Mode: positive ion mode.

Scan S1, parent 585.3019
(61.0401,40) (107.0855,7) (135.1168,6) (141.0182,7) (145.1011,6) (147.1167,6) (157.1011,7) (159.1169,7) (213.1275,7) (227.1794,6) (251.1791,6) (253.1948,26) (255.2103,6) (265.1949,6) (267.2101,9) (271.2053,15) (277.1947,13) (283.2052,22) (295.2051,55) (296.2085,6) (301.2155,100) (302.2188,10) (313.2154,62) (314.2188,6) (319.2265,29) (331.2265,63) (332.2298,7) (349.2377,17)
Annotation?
Candidate ion formulas, none certain: C28H45N2O11+ (score 0.31, explains 100%). Fragments with one fitting formula: 159.1169 C12H15+, 157.1011 C12H13+, 147.1167 C11H15+, 145.1011 C11H13+, 135.1168 C10H15+, 107.0855 C8H11+. Retention time: 3.8 min.

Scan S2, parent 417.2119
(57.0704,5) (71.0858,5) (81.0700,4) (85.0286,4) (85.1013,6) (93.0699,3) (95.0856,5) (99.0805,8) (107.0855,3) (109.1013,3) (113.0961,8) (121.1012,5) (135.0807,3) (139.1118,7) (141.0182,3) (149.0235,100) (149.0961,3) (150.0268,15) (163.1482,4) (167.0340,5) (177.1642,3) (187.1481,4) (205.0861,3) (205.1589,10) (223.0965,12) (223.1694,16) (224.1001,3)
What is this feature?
Best ion formula, uncertain: C20H33O9+. Confidence 0.81. Retention time: 3.8 min.
Peak formulas, by exact mass: 57.0704: C4H9+; 71.0858: C5H11+; 85.0286: C4H5O2+; 85.1013: C6H13+; 95.0856: C7H11+; 99.0805: C6H11O+; 113.0961: C7H13O+; 121.1012: C9H13+; 139.1118: C9H15O+; 149.0235: C8H5O3+; 167.0340: C8H7O4+; 187.1481: C14H19+; 205.1589: C14H21O+; 223.0965: C12H15O4+; 223.1694: C14H23O2+

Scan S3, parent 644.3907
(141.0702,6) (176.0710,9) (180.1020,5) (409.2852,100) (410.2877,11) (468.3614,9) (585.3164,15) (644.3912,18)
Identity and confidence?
Candidate ion formulas, none certain: C35H54N3O8+ (score 0.30, explains 96%). Mass differences fit C3H9N to 585.3164. Fragments with one fitting formula: 141.0702 C11H9+. Retention time: 3.8 min.

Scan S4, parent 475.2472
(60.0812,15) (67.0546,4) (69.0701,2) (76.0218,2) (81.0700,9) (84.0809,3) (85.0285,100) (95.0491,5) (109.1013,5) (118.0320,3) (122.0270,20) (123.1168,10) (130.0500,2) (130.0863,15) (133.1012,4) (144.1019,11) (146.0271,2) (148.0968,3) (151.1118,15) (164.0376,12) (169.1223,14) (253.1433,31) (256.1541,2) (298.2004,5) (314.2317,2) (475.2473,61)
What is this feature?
Ion C22H39N2O7S+, likely [M+H]+ of C22H38N2O7S; structure open. Confidence 0.79. Retention time: 3.8 min.
Peak formulas, by exact mass: 60.0812: C3H10N+; 67.0546: C5H7+; 81.0700: C6H9+; 85.0285: C4H5O2+; 95.0491: C6H7O+; 109.1013: C8H13+; 122.0270: C3H8NO2S+; 123.1168: C9H15+; 130.0863: C6H12NO2+; 144.1019: C7H14NO2+; 151.1118: C10H15O+; 164.0376: C5H10NO3S+; 169.1223: C10H17O2+; 253.1433: C14H21O4+; 298.2004: C16H28NO4+; 475.2473: C22H39N2O7S+ (precursor)
Chance of each structure for C22H38N2O7S [M+H]+: CCCCCC=CC(CC(=O)OC(CC(=O)[O-])C[N+](C)(C)C)SCC(NC(C)=O)C(=O)O (in silico) (15%); other (85%)

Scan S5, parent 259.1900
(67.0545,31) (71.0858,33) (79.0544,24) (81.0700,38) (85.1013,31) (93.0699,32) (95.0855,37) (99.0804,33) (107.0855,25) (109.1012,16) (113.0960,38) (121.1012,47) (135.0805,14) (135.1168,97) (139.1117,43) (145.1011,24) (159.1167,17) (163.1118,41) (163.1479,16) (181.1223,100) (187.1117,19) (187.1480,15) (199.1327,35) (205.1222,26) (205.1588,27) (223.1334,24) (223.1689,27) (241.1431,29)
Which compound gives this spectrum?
Best ion formula, uncertain: C14H27O4+. Confidence 0.59. Retention time: 3.8 min.
Peak formulas, by exact mass: 67.0545: C5H7+; 71.0858: C5H11+; 79.0544: C6H7+; 81.0700: C6H9+; 85.1013: C6H13+; 93.0699: C7H9+; 95.0855: C7H11+; 99.0804: C6H11O+; 107.0855: C8H11+; 109.1012: C8H13+; 113.0960: C7H13O+; 121.1012: C9H13+; 135.0805: C9H11O+; 135.1168: C10H15+; 139.1117: C9H15O+; 145.1011: C11H13+; 159.1167: C12H15+; 163.1118: C11H15O+ (C3H12O3 lost); 163.1479: C12H19+ (C2H8O4 lost); 181.1223: C11H17O2+ (C3H10O2 lost); 187.1480: C14H19+ (H8O4 lost); 199.1327: C11H19O3+ (C3H8O lost); 205.1588: C14H21O+ (3 H2O lost); 223.1689: C14H23O2+ (2 H2O lost)

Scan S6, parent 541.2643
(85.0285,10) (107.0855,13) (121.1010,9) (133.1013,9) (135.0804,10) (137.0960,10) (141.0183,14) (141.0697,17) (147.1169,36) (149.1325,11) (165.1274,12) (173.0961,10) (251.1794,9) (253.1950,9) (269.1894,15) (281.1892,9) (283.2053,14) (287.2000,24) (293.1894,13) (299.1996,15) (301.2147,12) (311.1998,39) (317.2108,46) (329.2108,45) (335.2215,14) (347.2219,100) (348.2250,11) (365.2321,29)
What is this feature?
Tentatively CC12CCC(OC3OC(C(=O)O)C(O)C(O)C3O)CC1CCC1C2C(=O)CC2(C)C1CCC2(O)C(=O)CO or a related isomer (C27H40O11, [M+H]+). Confidence 0.51. Retention time: 3.8 min.
Peak formulas, by exact mass: 85.0285: C4H5O2+; 107.0855: C8H11+; 121.1010: C9H13+; 133.1013: C10H13+; 135.0804: C9H11O+; 137.0960: C9H13O+; 141.0183: C6H5O4+; 141.0697: C11H9+; 147.1169: C11H15+; 149.1325: C11H17+; 165.1274: C11H17O+; 173.0961: C12H13O+; 251.1794: C19H23+; 253.1950: C19H25+; 269.1894: C19H25O+; 281.1892: C20H25O+; 283.2053: C20H27O+; 287.2000: C19H27O2+; 293.1894: C21H25O+; 299.1996: C20H27O2+; 311.1998: C21H27O2+; 317.2108: C20H29O3+; 329.2108: C21H29O3+; 335.2215: C20H31O4+; 347.2219: C21H31O4+; 365.2321: C21H33O5+
Chance of each structure for C27H40O11 [M+H]+: CC12CCC(OC3OC(C(=O)O)C(O)C(O)C3O)CC1CCC1C2C(=O)CC2(C)C1CCC2(O)C(=O)CO (33%); CC12CCC(O)CC1CCC1C2C(=O)CC2(C)C1CCC2(O)C(=O)COC1OC(C(=O)O)C(O)C(O)C1O (23%); other (44%)

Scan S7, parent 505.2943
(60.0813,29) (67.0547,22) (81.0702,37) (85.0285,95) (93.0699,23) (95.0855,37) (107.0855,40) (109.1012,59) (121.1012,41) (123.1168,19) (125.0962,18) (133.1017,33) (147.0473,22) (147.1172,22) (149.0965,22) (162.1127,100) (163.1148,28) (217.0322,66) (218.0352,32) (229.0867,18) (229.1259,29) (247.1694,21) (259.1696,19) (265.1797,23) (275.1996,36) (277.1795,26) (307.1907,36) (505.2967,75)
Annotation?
Candidate ion formulas, none certain: C24H45N2O7S+ (score 0.17, explains 100%). Fragments with one fitting formula: 162.1127 C7H16NO3+, 149.0965 C10H13O+, 147.1172 C11H15+, 133.1017 C10H13+, 125.0962 C8H13O+, 123.1168 C9H15+, 121.1012 C9H13+, 109.1012 C8H13+, 107.0855 C8H11+, 95.0855 C7H11+, 93.0699 C7H9+, 85.0285 C4H5O2+, 81.0702 C6H9+, 67.0547 C5H7+, 60.0813 C3H10N+. Retention time: 3.8 min.

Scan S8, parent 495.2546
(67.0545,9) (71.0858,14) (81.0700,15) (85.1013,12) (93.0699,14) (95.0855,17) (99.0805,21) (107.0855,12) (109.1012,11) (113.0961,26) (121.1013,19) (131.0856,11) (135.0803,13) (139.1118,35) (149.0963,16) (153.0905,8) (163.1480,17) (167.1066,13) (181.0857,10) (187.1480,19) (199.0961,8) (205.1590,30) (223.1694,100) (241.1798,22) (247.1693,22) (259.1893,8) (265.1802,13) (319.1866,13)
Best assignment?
Candidate ion formulas, none certain: C21H39N2O11+ (score 0.45, explains 100%). Fragments with one fitting formula: 163.1480 C12H19+, 149.0963 C10H13O+, 139.1118 C9H15O+, 131.0856 C10H11+, 121.1013 C9H13+, 113.0961 C7H13O+, 109.1012 C8H13+, 107.0855 C8H11+, 99.0805 C6H11O+, 95.0855 C7H11+, 93.0699 C7H9+, 85.1013 C6H13+, 81.0700 C6H9+, 71.0858 C5H11+, 67.0545 C5H7+. Retention time: 3.8 min.

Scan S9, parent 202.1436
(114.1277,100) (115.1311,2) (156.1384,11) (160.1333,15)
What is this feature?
Likely N-Acetylaminooctanoic acid, CCCCCCC(NC(C)=O)C(=O)O (C10H19NO3, [M+H]+). Confidence 0.73. Retention time: 3.8 min.
Peak formulas, by exact mass: 114.1277: C7H16N+ (C3H4O3 lost); 156.1384: C9H18NO+ (CH2O2 lost); 160.1333: C8H18NO2+ (C2H2O lost)
Chance of each structure for C10H19NO3 [M+H]+: N-Acetylaminooctanoic acid, CCCCCCC(NC(C)=O)C(=O)O (73%); other (27%)

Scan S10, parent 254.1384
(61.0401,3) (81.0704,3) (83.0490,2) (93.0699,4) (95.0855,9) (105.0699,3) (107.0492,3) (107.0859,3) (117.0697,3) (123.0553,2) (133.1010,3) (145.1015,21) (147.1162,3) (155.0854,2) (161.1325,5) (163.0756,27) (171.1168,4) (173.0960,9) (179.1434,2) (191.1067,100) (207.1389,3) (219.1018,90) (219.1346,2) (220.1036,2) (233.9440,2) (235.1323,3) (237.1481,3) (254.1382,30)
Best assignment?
Likely Ibuprofen carboxy acid, CC(Cc1ccc(C(C)C(=O)O)cc1)C(=O)O (C13H16O4, [M+NH4]+). Likely class: Phenylpropanoic acids. Confidence 0.90. Retention time: 3.8 min.
Peak formulas, by exact mass: 93.0699: C7H9+; 95.0855: C7H11+; 145.1015: C11H13+; 161.1325: C12H17+ (CH3NO4 lost); 163.0756: C10H11O2+ (C3H9NO2 lost); 173.0960: C12H13O+ (CH7NO3 lost); 191.1067: C12H15O2+ (CH5NO2 lost); 219.1018: C13H15O3+ (H2O + NH3 lost); 254.1382: C13H20NO4+ (precursor)
Chance of each structure for C13H16O4 [M+NH4]+: Ibuprofen carboxy acid, CC(Cc1ccc(C(C)C(=O)O)cc1)C(=O)O (90%); other (10%)

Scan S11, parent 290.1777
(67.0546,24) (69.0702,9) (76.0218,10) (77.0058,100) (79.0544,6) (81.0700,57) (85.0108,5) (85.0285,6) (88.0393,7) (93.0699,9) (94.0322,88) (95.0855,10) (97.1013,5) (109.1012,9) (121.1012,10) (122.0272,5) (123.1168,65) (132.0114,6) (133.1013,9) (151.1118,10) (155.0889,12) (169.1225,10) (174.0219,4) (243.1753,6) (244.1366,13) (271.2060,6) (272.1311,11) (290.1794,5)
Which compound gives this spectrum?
Best ion formula, uncertain: C14H28NO3S+. This scan alone may not settle the call. Confidence 0.62. Retention time: 3.8 min.
Peak formulas, by exact mass: 67.0546: C5H7+; 69.0702: C5H9+; 76.0218: C2H6NS+; 77.0058: C2H5OS+; 79.0544: C6H7+; 81.0700: C6H9+; 85.0108: C4H5S+; 85.0285: C4H5O2+; 88.0393: C3H6NO2+; 93.0699: C7H9+; 94.0322: C2H8NOS+; 95.0855: C7H11+; 97.1013: C7H13+; 109.1012: C8H13+; 121.1012: C9H13+; 122.0272: C3H8NO2S+; 123.1168: C9H15+; 132.0114: C4H6NO2S+; 133.1013: C10H13+; 151.1118: C10H15O+; 155.0889: C9H15S+; 169.1225: C10H17O2+; 244.1366: C12H22NO2S+ (C2H6O lost); 290.1794: C14H28NO3S+ (precursor)

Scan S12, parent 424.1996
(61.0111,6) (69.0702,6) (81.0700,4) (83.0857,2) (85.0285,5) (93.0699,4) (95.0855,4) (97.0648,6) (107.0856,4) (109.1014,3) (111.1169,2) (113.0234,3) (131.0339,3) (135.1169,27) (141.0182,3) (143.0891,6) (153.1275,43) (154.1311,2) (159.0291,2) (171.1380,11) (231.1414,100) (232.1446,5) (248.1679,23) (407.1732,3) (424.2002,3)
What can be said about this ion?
Candidate ion formulas, none certain: C18H34NO8S+ (score 0.70, explains 96%). If right, neutral C18H30O8S, [M+NH4]+. If C18H34NO8S+: fragments: 248.1679 C12H26NO2S+, 231.1414 C12H23O2S+, 171.1380 C10H19O2+, 153.1275 C10H17O+, 143.0891 C8H15S+, 135.1169 C10H15+, 97.0648 C6H9O+, 95.0855 C7H11+, 85.0285 C4H5O2+, 81.0700 C6H9+, 69.0702 C5H9+, 61.0111 C2H5S+. Mass differences fit C6H8O6 to 248.1679. Retention time: 3.8 min.

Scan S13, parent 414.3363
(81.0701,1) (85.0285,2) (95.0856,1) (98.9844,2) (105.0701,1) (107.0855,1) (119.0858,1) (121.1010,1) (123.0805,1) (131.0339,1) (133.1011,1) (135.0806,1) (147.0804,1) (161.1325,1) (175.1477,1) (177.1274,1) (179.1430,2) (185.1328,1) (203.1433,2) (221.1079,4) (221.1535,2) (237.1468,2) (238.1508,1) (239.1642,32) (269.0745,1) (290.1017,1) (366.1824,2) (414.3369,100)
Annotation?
Best ion formula, uncertain: C27H44NO2+. Retention time: 3.8 min.

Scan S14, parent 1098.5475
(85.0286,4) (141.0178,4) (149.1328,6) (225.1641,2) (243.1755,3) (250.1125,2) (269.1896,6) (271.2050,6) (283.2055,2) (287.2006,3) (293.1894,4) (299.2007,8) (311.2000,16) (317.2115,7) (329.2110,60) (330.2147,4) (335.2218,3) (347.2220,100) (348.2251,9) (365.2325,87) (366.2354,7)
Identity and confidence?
Best ion formula, uncertain: C54H84NO22+. This ion alone may not settle the call. Confidence 0.80. Retention time: 3.8 min.
Peak formulas, by exact mass: 141.0178: C6H5O4+; 149.1328: C11H17+; 269.1896: C19H25O+; 271.2050: C19H27O+; 299.2007: C20H27O2+; 311.2000: C21H27O2+; 317.2115: C20H29O3+; 329.2110: C21H29O3+; 347.2220: C21H31O4+; 365.2325: C21H33O5+

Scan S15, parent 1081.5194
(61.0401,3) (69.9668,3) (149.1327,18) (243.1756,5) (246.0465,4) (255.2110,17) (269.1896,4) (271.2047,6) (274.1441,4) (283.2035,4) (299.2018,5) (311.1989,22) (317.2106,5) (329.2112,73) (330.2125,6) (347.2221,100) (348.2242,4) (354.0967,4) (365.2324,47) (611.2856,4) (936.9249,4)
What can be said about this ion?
Best ion formula, uncertain: C54H81O22+. This ion alone may not settle the call. Confidence 0.84. Retention time: 3.8 min.
Peak formulas, by exact mass: 149.1327: C11H17+; 255.2110: C19H27+; 269.1896: C19H25O+; 271.2047: C19H27O+; 299.2018: C20H27O2+; 317.2106: C20H29O3+; 329.2112: C21H29O3+; 347.2221: C21H31O4+; 365.2324: C21H33O5+

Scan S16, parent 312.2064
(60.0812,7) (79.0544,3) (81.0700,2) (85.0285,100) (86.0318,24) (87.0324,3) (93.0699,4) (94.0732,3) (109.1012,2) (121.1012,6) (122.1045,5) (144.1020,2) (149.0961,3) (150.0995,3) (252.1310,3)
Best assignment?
Fragments with one fitting formula: 121.1012 C9H13+, 85.0285 C4H5O2+, 60.0812 C3H10N+. Retention time: 3.9 min.

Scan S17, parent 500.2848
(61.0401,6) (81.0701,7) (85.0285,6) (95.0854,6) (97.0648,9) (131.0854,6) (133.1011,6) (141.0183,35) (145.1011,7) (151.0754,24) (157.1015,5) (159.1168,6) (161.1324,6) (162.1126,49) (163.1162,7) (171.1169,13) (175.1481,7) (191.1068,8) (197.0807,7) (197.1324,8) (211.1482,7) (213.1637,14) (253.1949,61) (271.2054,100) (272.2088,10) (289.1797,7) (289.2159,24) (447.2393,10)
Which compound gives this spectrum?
Best ion formula, uncertain: C25H42NO9+. Confidence 0.81. Retention time: 3.9 min.
Peak formulas, by exact mass: 81.0701: C6H9+; 85.0285: C4H5O2+; 95.0854: C7H11+; 97.0648: C6H9O+; 131.0854: C10H11+; 133.1011: C10H13+; 141.0183: C6H5O4+; 145.1011: C11H13+; 151.0754: C9H11O2+; 157.1015: C12H13+; 159.1168: C12H15+; 161.1324: C12H17+; 162.1126: C7H16NO3+; 171.1169: C13H15+; 175.1481: C13H19+; 191.1068: C12H15O2+; 197.0807: C10H13O4+; 197.1324: C15H17+; 211.1482: C16H19+; 213.1637: C16H21+; 253.1949: C19H25+; 271.2054: C19H27O+; 289.1797: C18H25O3+; 289.2159: C19H29O2+; 447.2393: C25H35O7+ (2 H2O + NH3 lost)

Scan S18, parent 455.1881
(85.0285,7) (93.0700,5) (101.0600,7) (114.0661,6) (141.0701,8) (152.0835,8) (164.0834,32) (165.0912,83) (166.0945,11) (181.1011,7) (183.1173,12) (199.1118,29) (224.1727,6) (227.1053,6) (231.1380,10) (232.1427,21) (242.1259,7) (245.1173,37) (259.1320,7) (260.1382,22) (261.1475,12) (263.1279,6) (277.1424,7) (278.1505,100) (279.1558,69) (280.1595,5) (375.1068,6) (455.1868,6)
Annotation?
Best ion formula, uncertain: C20H32NaO10+. This scan alone may not settle the call. Confidence 0.72. Retention time: 3.9 min.
Peak formulas, by exact mass: 85.0285: C4H5O2+; 93.0700: C7H9+; 101.0600: C5H9O2+; 141.0701: C11H9+; 164.0834: C10H12O2+•; 165.0912: C10H13O2+; 181.1011: C14H13+; 183.1173: C14H15+; 199.1118: C14H15O+; 227.1053: C13H16NaO2+; 231.1380: C15H19O2+; 245.1173: C15H17O3+; 260.1382: C14H21NaO3+•; 261.1475: C16H21O3+; 263.1279: C15H19O4+; 278.1505: C16H22O4+•; 279.1558: C14H24NaO4+; 455.1868: C20H32NaO10+ (precursor)

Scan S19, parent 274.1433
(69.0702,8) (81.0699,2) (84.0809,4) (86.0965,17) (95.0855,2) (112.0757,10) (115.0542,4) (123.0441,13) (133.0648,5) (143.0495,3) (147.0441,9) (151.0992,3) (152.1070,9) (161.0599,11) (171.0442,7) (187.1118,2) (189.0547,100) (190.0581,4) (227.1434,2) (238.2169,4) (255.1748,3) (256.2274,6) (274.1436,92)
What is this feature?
[M+H]+ of C16H19NO3; best candidate, uncertain: O=C(C=CC=Cc1ccc(O)c(O)c1)N1CCCCC1. Confidence 0.65. Retention time: 3.9 min.
Peak formulas, by exact mass: 69.0702: C5H9+; 84.0809: C5H10N+; 86.0965: C5H12N+; 112.0757: C6H10NO+; 123.0441: C7H7O2+; 133.0648: C9H9O+; 147.0441: C9H7O2+; 152.1070: C9H14NO+; 161.0599: C10H9O2+; 171.0442: C11H7O2+; 189.0547: C11H9O3+ (C5H11N lost); 274.1436: C16H20NO3+ (precursor)
Chance of each structure for C16H19NO3 [M+H]+: O=C(C=CC=Cc1ccc(O)c(O)c1)N1CCCCC1 (65%); other (35%)

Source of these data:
Sample origin: Homo sapiens
Instrument: Q Exactive
Material: urine
Method: C18 RP-UHPLC, positive mode, Q Exactive
Dataset: IIN - Seed Urine Data
